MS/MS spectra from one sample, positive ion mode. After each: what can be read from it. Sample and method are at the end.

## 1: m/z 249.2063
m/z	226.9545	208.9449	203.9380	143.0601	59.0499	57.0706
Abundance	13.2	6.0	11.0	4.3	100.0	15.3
ann	-	-	-	-	C3H7O+ loss of C10H22O3	C4H9+ loss of C9H20O4
Ion formula probably C13H29O4+. Class: Organooxygen compounds. Eluted at 432 s.
Structure candidates for C13H28O4 [M+H]+, most likely first: Tripropylene glycol butyl ether, CCCCOC(CC)OC(C)COC(O)CC: 8%; Tri(propylene glycol) butyl ether, CCCCOCC(C)OCC(C)OCC(C)O: 7%; 3-[3-(3-butoxypropoxy)propoxy]propan-1-ol, CCCCOCCCOCCCOCCCO: 5%; 2-[2-(2-butoxypropoxy)propoxy]propan-1-ol, CCCCOC(C)COC(C)COC(C)CO: 5%; something else: 75%

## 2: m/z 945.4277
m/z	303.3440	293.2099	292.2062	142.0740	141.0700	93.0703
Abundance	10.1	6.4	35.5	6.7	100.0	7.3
Fragments with one fitting formula: 141.0700 C11H9+, 93.0703 C7H9+. No confident formula. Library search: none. Eluted at 397 s.

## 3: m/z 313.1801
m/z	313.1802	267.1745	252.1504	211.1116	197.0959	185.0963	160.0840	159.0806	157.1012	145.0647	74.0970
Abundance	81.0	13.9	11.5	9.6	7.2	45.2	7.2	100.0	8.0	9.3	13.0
ann	precursor	C19H23O+ loss of CH2O2	C18H20O+•	C15H15O+ loss of C5H10O2	C14H13O+ loss of C6H12O2	C13H13O+ loss of C7H12O2	-	C11H11O+ loss of C9H14O2	C12H13+ loss of C8H12O3	C10H9O+ loss of C10H16O2	-
Ion C20H25O3+, likely [M+H]+ of C20H24O3; structure open. Eluted at 445 s.
Structure candidates, most likely first: C=C(C)c1ccc2c(c1)C(=O)CC1C(C)(C(=O)O)CCCC21C as [M+H]+ (in silico): 9%; 15-Hydroxy-7-oxodehydroabietic acid, CC(C)(O)c1ccc2c(c1)C(=O)CC1C(C)(C(=O)O)CCCC21C as [M+H-H2O]+: 8%; something else: 83%

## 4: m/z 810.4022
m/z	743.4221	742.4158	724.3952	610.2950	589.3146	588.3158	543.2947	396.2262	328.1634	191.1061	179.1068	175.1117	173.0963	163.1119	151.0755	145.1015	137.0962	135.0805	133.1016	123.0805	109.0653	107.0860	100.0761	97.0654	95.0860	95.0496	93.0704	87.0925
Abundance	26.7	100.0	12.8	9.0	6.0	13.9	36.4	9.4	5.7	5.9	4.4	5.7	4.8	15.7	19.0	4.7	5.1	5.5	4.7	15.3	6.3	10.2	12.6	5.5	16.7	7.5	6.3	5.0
Fragments with one fitting formula: 163.1119 C11H15O+, 151.0755 C9H11O2+, 137.0962 C9H13O+, 135.0805 C9H11O+, 123.0805 C8H11O+, 109.0653 C7H9O+, 107.0860 C8H11+, 100.0761 C5H10NO+, 97.0654 C6H9O+, 95.0860 C7H11+, 95.0496 C6H7O+, 93.0704 C7H9+. No confident formula. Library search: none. Eluted at 459 s.

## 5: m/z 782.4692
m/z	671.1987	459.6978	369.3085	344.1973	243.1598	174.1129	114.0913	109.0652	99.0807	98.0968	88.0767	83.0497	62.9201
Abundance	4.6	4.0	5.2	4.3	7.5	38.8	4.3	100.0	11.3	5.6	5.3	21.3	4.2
ann	-	-	-	-	C13H23O4+	C8H16NO3+	C6H12NO+	C7H9O+	C6H11O+	C6H12N+	C4H10NO+	C5H7O+	-
Ion C41H68NO13+, likely [M+H]+ of C41H67NO13; structure open. Eluted at 412 s.

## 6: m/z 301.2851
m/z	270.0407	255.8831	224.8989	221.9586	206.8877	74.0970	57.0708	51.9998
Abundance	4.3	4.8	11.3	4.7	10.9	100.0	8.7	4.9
ann	-	-	-	-	-	C4H12N+	C4H9+	-
Ion formula probably C17H37N2O2+. A better scan would help confirm this. Eluted at 449 s.

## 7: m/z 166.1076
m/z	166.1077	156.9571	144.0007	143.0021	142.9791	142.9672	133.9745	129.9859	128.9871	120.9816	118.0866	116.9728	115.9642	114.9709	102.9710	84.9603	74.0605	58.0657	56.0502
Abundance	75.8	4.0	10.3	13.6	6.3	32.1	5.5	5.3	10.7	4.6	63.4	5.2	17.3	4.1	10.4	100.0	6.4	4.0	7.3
Ion formula probably C6H16NO4+. Some main peaks are unassigned, so the spectrum may be mixed. Eluted at 455 s.

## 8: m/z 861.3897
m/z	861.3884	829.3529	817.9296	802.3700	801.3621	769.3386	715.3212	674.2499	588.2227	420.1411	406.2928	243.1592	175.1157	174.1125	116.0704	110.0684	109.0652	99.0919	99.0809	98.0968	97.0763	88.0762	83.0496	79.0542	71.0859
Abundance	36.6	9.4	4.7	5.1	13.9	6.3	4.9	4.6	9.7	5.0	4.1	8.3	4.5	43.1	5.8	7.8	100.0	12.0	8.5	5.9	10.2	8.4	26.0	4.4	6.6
ann	precursor	-	-	-	-	-	-	-	-	C19H22N3O8+	-	-	-	C8H16NO3+	C5H10NO2+	-	C7H9O+	C5H11N2+	C6H11O+	C6H12N+	C5H9N2+	C4H10NO+	C5H7O+	C6H7+	C5H11+
Tentatively COC1C=COC2(C)Oc3c(C)c(O)c4c(O)c(c(C=NN5CCN(C)CC5)c(O)c4c3C2=O)NC(=O)C(C)=CC2OC2C(C)C(O)C(C)C(O)C(C)C(OC(C)=O)C1C or a related isomer (C43H58N4O13, [M+Na]+). Class: Naphthofurans. Another ion of the same compound would help confirm this. Eluted at 429 s.

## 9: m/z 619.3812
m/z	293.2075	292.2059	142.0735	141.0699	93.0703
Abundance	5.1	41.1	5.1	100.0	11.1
Fragments with one fitting formula: 141.0699 C11H9+, 93.0703 C7H9+. No confident formula. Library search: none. Eluted at 398 s.

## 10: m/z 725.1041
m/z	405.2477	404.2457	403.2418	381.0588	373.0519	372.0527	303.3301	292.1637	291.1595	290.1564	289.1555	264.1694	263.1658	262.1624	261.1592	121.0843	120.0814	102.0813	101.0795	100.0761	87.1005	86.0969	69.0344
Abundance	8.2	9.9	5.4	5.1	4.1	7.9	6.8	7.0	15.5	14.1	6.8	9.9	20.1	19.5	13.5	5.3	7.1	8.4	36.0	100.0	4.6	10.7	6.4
Fragments with one fitting formula: 120.0814 C8H10N+, 100.0761 C5H10NO+, 86.0969 C5H12N+. No confident formula. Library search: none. Eluted at 459 s.

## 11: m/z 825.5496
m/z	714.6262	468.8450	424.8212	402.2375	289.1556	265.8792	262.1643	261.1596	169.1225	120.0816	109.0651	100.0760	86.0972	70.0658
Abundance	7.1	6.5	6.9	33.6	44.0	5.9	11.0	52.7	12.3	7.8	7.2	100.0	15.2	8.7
Fragments with one fitting formula: 169.1225 C10H17O2+, 109.0651 C7H9O+, 100.0760 C5H10NO+. No confident formula. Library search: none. Eluted at 432 s.

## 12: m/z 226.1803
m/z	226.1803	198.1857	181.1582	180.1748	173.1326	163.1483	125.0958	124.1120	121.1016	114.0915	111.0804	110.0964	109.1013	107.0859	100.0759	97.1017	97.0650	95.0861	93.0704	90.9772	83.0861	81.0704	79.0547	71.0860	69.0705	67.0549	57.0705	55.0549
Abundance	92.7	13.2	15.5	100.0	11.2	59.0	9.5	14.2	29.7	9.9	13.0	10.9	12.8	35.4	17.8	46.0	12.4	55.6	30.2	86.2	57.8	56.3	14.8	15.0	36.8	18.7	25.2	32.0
ann	precursor	C12H24NO+ loss of CO	C12H21O+ loss of CH3NO	C12H22N+ loss of CH2O2	C13H17+ loss of 2 H2O + NH3	C12H19+ loss of CH5NO2	C8H13O+ loss of C5H11NO	C8H14N+ loss of C5H10O2	C9H13+ loss of C4H11NO2	C6H12NO+ loss of C7H12O	C7H11O+ loss of C6H13NO	C7H12N+ loss of C6H12O2	C8H13+ loss of C5H11NO2	C8H11+ loss of C5H13NO2	C5H10NO+ loss of C8H14O	C7H13+ loss of C6H11NO2	C6H9O+ loss of C7H15NO	C7H11+ loss of C6H13NO2	C7H9+ loss of C6H15NO2	-	C6H11+ loss of C7H13NO2	C6H9+ loss of C7H15NO2	C6H7+ loss of C7H17NO2	C5H11+ loss of C8H13NO2	C5H9+ loss of C8H15NO2	C5H7+ loss of C8H17NO2	C4H9+ loss of C9H15NO2	C4H7+ loss of C9H17NO2
Ion formula probably C13H24NO2+. Eluted at 407 s.

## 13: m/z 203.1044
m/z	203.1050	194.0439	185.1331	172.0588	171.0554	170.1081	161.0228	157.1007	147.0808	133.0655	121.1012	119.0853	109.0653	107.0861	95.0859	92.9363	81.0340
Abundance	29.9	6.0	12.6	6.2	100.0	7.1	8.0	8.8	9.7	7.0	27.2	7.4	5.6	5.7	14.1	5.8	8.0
Ion formula C11H16NaO2+; adduct and structure open. Another ion of the same compound would help confirm this. Eluted at 425 s.

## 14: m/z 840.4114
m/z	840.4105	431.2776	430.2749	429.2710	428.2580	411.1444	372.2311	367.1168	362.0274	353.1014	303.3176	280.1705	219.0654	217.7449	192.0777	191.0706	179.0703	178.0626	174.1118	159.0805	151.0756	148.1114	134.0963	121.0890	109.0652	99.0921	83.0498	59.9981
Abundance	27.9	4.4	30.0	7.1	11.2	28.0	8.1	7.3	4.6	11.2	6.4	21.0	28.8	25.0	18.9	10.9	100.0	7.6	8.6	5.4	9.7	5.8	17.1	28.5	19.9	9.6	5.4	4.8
Fragments with one fitting formula: 151.0756 C9H11O2+, 134.0963 C9H12N+, 109.0652 C7H9O+, 99.0921 C5H11N2+. No confident formula. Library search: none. Eluted at 410 s.

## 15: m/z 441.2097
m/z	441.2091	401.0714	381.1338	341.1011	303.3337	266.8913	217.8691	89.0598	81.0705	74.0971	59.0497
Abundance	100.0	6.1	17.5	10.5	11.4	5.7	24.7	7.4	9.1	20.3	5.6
Fragments with one fitting formula: 89.0598 C4H9O2+, 81.0705 C6H9+, 59.0497 C3H7O+. Often a marker: 89.0598 (polyethylene glycol unit); isomers are possible. No confident formula. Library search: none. Eluted at 409 s.

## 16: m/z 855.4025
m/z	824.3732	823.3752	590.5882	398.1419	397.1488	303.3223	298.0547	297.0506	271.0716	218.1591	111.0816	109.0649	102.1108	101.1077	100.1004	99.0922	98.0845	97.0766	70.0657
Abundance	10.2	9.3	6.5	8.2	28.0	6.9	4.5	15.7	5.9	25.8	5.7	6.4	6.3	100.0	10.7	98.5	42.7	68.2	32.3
ann	-	C42H55N4O13+ loss of CH4O	-	C13H24N3O11+	-	-	-	C15H9N2O5+	C14H11N2O4+	-	C7H11O+	C7H9O+	-	C5H13N2+	-	C5H11N2+	-	C5H9N2+	C4H8N+
Ion C43H59N4O14+, likely [M+H]+ of C43H58N4O14; structure open. Class: Naphthofurans. Eluted at 395 s.

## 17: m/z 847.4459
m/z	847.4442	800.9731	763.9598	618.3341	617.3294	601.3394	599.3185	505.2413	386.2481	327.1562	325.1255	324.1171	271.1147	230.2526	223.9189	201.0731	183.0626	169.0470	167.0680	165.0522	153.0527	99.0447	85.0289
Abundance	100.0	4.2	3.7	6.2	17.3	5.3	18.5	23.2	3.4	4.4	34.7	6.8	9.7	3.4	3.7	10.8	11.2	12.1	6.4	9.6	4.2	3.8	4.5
ann	precursor	-	-	-	C32H50NaO10+	C34H49O9+	C32H48NaO9+	C25H38NaO9+	-	-	C14H22NaO7+	-	C11H20NaO6+	-	-	C7H14NaO5+	C7H12NaO4+	C6H10NaO4+	C7H12NaO3+	C7H10NaO3+	C6H10NaO3+	C5H7O2+	C4H5O2+
Tentatively CCC1C=C(C)C(O)CC=CC=C(COC2OC(C)C(O)C(O)C2OC)C(=O)OC(C(C)O)CC=C(C)C=C(C)C1OC1OC(C)(C)C(OC(=O)C(C)C)C(O)C1O or a related isomer (C43H68O15, [M+Na]+). Eluted at 450 s.
Structure candidates for C43H68O15 [M+Na]+, most likely first: CCC1C=C(C)C(O)CC=CC=C(COC2OC(C)C(O)C(O)C2OC)C(=O)OC(C(C)O)CC=C(C)C=C(C)C1OC1OC(C)(C)C(OC(=O)C(C)C)C(O)C1O: 53%; something else: 47%

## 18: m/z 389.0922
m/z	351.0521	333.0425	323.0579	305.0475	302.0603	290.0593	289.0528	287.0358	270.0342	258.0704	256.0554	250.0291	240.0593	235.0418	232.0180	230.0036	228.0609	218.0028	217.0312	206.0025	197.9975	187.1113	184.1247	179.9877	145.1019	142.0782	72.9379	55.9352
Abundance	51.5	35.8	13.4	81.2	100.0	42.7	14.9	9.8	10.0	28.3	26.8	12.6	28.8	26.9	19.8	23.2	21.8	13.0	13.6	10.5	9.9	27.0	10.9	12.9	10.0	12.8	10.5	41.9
Likely iron adduct ion: FeC18H23NO5+. Eluted at 471 s.

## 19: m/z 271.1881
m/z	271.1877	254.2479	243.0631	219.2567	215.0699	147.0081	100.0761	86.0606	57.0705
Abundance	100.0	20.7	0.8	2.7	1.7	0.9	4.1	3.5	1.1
Ion formula C13H28NaO4+; adduct and structure open. Another ion of the same compound would help confirm this. Eluted at 431 s.

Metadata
Acquired on: Q Exactive HF
Study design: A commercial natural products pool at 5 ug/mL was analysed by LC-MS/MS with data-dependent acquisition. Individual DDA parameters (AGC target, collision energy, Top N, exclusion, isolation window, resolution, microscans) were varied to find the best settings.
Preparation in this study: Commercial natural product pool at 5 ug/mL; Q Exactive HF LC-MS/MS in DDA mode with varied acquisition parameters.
Sample metadata: method: DDA, isolation window setting 2; dose: 5 ug/mL; material: commercial natural products pool
Study: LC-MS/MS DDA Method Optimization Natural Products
